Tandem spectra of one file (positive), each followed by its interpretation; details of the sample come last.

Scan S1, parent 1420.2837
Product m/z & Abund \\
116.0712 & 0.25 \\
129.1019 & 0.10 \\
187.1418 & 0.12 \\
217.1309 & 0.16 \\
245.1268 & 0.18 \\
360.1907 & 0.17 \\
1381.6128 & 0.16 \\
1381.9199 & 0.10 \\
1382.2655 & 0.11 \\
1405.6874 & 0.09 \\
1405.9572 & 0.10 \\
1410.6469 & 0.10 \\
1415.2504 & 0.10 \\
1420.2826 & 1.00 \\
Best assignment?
By mass alone: 116.0712 C5H10NO2+. Retention 6.2 min.

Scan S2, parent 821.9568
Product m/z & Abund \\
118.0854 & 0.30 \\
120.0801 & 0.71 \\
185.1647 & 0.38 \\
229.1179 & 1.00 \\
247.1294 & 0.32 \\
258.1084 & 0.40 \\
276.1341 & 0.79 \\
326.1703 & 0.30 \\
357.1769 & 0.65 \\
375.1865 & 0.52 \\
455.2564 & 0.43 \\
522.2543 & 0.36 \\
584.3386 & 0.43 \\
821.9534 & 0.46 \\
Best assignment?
By mass alone: 118.0854 C5H12NO2+. Retention 6.3 min.

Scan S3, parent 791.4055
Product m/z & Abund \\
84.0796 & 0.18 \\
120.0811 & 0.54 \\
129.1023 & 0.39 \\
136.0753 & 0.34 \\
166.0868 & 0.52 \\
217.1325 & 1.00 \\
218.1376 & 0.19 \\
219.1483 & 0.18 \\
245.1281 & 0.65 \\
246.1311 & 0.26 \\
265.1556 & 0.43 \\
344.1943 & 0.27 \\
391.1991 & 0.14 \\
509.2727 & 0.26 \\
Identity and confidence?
By mass alone: 120.0811 C8H10N+, 84.0796 C5H10N+. Commonly read as 120.0811 (phenylalanine immonium), 84.0796 (lysine or pipecolate immonium), though other structures fit. Retention 6.3 min.

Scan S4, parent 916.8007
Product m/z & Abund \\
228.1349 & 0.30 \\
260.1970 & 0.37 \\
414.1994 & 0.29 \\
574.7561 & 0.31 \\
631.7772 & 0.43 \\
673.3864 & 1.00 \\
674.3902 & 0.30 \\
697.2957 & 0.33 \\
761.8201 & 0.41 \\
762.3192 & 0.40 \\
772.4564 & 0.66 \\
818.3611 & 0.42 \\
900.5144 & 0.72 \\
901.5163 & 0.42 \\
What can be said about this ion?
Not annotated. Retention 6.3 min.

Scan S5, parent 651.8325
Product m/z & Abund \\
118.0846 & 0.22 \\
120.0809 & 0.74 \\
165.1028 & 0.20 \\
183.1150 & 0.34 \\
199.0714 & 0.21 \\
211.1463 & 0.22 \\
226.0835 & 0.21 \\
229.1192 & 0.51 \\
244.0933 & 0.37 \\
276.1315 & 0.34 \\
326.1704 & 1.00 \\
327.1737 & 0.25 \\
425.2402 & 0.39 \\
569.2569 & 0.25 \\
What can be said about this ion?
By mass alone: 120.0809 C8H10N+. Commonly read as 120.0809 (phenylalanine immonium), though other structures fit. Retention 6.5 min.

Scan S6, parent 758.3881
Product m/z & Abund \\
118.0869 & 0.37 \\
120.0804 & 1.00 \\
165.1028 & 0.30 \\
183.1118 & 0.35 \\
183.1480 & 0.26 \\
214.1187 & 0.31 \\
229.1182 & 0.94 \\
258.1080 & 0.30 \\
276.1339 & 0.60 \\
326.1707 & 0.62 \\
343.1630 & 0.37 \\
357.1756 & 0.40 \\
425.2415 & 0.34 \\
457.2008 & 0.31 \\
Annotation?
By mass alone: 120.0804 C8H10N+, 118.0869 C5H12NO2+. Commonly read as 120.0804 (phenylalanine immonium), though other structures fit. Retention 6.6 min.

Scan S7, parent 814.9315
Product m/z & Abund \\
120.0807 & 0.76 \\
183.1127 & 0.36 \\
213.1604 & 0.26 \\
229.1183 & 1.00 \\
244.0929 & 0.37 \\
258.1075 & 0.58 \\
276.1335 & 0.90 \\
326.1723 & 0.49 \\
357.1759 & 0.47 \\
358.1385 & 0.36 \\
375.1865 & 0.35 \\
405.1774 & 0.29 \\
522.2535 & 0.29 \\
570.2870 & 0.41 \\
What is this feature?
By mass alone: 120.0807 C8H10N+. Commonly read as 120.0807 (phenylalanine immonium), though other structures fit. Retention 6.6 min.

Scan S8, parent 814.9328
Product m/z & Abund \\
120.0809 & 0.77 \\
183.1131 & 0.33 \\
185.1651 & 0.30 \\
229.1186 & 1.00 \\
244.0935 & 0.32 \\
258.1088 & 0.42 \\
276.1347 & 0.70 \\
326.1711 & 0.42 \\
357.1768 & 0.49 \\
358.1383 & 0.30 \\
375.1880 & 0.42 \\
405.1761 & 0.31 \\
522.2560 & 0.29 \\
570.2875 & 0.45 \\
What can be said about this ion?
By mass alone: 120.0809 C8H10N+. Commonly read as 120.0809 (phenylalanine immonium), though other structures fit. Retention 6.6 min.

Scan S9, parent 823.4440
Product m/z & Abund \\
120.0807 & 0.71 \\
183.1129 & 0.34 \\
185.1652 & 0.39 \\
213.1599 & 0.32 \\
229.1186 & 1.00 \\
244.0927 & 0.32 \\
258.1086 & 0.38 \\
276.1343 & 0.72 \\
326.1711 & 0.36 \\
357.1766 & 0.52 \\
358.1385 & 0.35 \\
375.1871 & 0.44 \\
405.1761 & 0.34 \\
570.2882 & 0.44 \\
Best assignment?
By mass alone: 120.0807 C8H10N+. Commonly read as 120.0807 (phenylalanine immonium), though other structures fit. Retention 6.7 min.

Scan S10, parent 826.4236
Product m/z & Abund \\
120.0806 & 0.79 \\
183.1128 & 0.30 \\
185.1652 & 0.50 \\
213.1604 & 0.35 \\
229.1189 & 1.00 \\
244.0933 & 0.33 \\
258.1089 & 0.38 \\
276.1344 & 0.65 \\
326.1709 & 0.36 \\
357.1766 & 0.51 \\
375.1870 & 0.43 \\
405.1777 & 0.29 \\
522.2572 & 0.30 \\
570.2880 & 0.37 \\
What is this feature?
By mass alone: 120.0806 C8H10N+. Commonly read as 120.0806 (phenylalanine immonium), though other structures fit. Retention 6.7 min.

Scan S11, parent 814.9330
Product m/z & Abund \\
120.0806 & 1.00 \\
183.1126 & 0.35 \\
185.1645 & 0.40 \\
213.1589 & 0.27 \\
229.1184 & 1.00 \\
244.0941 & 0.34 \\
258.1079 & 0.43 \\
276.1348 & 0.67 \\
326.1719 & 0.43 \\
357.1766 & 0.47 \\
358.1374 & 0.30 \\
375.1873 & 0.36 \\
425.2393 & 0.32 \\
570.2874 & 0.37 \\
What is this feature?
By mass alone: 120.0806 C8H10N+. Commonly read as 120.0806 (phenylalanine immonium), though other structures fit. Retention 6.7 min.

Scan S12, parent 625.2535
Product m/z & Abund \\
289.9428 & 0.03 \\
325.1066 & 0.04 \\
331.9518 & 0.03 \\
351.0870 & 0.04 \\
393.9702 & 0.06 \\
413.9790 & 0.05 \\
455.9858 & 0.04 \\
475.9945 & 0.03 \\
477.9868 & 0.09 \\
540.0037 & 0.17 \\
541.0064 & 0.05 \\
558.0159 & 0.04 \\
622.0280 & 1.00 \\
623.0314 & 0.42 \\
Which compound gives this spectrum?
Fragment formulas: 351.0870 C20H15O6+, 325.1066 C19H17O5+. Tentative composition C36H37N2O8+. Much of the strong signal is not assigned to this ion. Retention 6.9 min.

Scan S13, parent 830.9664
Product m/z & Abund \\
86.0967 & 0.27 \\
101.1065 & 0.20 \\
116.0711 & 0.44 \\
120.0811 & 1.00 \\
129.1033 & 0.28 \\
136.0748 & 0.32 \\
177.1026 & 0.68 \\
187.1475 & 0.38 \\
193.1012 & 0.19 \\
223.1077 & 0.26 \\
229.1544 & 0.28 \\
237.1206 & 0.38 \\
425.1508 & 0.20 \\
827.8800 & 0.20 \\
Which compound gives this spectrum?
By mass alone: 120.0811 C8H10N+, 116.0711 C5H10NO2+, 101.1065 C5H13N2+, 86.0967 C5H12N+. Commonly read as 120.0811 (phenylalanine immonium), 86.0967 (leucine or isoleucine immonium), though other structures fit. Retention 7.1 min.

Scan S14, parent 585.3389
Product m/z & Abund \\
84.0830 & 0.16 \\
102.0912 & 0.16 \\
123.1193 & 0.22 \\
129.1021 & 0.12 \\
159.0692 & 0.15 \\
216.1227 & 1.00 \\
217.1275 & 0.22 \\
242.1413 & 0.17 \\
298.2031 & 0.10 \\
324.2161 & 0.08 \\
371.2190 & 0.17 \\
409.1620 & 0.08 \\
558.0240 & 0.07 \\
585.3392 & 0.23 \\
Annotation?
Not annotated. Retention 7.1 min.

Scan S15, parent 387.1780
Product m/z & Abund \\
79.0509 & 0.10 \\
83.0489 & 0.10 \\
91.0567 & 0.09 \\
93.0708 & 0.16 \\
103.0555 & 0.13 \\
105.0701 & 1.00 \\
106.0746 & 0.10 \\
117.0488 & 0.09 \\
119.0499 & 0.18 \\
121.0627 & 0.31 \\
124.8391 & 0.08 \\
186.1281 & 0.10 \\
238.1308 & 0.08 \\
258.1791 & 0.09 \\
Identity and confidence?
Tentative composition C20H28NaO6+. Estimated probability 0.55. Retention 7.4 min.

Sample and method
Sample origin: Solanum tuberosum
Mass spectrometer: maXis Impact
Run details: flesh color: Red; strain: Mountain Rose; material: potato tuber; treatment: Steamed; method: C18 reversed-phase, positive polarity, maXis Impact
Project: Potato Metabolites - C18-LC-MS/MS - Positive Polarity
